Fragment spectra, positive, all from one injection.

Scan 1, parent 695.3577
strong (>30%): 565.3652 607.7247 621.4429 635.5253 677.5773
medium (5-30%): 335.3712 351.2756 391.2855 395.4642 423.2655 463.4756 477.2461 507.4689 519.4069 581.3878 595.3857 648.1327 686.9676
Tentative composition C35H57N2O8P2+. Another ion of the same compound would help confirm this. RT 492 s.

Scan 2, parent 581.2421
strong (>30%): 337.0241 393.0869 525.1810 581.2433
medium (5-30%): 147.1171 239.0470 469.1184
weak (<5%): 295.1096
Losses from the precursor: C4H8 to 525.1810. By mass alone: 147.1171 C11H15+. Candidate ion formulas, none certain: C29H43O8P2+ (score 0.14, explains 100%). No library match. RT 492 s.

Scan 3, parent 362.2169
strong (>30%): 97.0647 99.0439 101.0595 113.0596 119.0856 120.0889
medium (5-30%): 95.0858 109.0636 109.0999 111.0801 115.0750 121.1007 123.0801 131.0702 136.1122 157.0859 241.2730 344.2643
Tentative composition C17H32NO7+. (p = 0.59). RT 493 s.
Annotated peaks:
- 95.0858: C7H11+
- 97.0647: C6H9O+
- 99.0439: C5H7O2+
- 101.0595: C5H9O2+
- 111.0801: C7H11O+
- 113.0596: C6H9O2+
- 115.0750: C6H11O2+
- 119.0856: C9H11+
- 121.1007: C9H13+
- 123.0801: C8H11O+
- 131.0702: C6H11O3+
- 157.0859: C8H13O3+

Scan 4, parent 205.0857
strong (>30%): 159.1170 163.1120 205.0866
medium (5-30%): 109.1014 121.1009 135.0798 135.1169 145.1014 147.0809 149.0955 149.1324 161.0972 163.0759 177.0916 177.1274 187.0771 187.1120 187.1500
Tentative composition C12H13O3+. A better scan would help confirm this. RT 495 s.

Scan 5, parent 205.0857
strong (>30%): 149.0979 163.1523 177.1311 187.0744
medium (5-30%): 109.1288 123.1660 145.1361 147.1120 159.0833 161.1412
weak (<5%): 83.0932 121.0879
Tentative composition C12H13O3+. A better scan would help confirm this. Much of the strong signal is not assigned to this ion. RT 495 s.

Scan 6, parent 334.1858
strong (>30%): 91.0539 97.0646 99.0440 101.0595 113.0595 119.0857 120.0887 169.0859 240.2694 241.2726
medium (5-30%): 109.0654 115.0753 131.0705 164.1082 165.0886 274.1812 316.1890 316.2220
Tentative composition C15H28NO7+. The call may need more than this one scan. (p = 0.74). RT 495 s.
Annotated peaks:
- 91.0539: C7H7+
- 97.0646: C6H9O+
- 99.0440: C5H7O2+
- 101.0595: C5H9O2+
- 109.0654: C7H9O+
- 113.0595: C6H9O2+
- 115.0753: C6H11O2+
- 119.0857: C9H11+
- 131.0705: C6H11O3+
- 169.0859: C9H13O3+

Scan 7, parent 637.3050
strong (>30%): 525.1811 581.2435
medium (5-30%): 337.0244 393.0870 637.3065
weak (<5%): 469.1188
Tentative composition C33H51O8P2+. Another ion of the same compound would help confirm this. (p = 0.64). RT 499 s.
Annotated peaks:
- 337.0244: C11H15O8P2+
- 393.0870: C15H23O8P2+
- 469.1188: C21H27O8P2+
- 525.1811: C25H35O8P2+
- 581.2435: C29H43O8P2+ (loss of C4H8)
- 637.3065: C33H51O8P2+ (precursor)

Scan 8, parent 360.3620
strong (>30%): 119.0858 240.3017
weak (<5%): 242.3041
The ion is C25H46N+. A better scan would help confirm this. Much of the strong signal is not assigned to this ion. RT 500 s.

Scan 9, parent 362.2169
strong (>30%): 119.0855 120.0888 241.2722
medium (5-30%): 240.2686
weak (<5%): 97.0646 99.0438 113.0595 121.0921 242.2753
Tentative composition C17H32NO7+. The call may need more than this one scan. RT 506 s.

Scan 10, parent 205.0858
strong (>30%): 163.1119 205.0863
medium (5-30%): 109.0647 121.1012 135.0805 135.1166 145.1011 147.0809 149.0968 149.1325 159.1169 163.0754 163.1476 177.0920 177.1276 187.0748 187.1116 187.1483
Tentative composition C12H13O3+. A better scan would help confirm this. RT 507 s.

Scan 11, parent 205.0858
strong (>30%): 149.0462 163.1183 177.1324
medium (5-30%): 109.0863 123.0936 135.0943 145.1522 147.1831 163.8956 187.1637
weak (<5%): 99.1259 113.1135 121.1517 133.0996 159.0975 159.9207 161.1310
Tentative composition C12H13O3+. A better scan would help confirm this. Much of the strong signal is not assigned to this ion. RT 507 s.

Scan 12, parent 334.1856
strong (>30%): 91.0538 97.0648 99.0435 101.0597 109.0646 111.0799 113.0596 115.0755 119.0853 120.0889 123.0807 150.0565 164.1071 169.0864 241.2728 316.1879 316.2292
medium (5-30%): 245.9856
By mass alone: 169.0864 C9H13O3+, 164.1071 C10H14NO+, 123.0807 C8H11O+, 119.0853 C9H11+, 115.0755 C6H11O2+, 113.0596 C6H9O2+, 109.0646 C7H9O+, 101.0597 C5H9O2+, 97.0648 C6H9O+, 91.0538 C7H7+. Possible markers: 91.0538 (benzyl or tropylium). No formula scored well. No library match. RT 507 s.

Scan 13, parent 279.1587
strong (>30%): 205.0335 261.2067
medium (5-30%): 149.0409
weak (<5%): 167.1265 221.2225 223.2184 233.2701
The ion is C16H23O4+. A better scan would help confirm this. Much of the strong signal is not assigned to this ion. RT 509 s.

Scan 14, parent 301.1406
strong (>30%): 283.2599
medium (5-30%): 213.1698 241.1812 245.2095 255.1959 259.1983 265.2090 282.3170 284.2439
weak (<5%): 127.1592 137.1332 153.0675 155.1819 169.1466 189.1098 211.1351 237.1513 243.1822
The ion is C16H22NaO4+. Another ion of the same compound would help confirm this. Much of the strong signal is not assigned to this ion. RT 511 s.

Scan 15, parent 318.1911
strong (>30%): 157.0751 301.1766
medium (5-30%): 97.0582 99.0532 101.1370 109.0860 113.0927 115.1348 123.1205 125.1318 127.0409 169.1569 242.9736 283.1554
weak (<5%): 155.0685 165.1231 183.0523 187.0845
The ion is C15H28NO6+. A better scan would help confirm this. Much of the strong signal is not assigned to this ion. RT 512 s.

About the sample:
Source: Homo sapiens
Mass spectrometer: LTQ Orbitrap Velos
Material: hepatocarcinoma cell line cells
Method: lipidomics LC-MS/MS positive mode, LTQ Orbitrap Velos
Extract: chloroform/methanol lipid phase (MPLEx)
Time: 8 h
Treatment: Ebola virus infection
Study: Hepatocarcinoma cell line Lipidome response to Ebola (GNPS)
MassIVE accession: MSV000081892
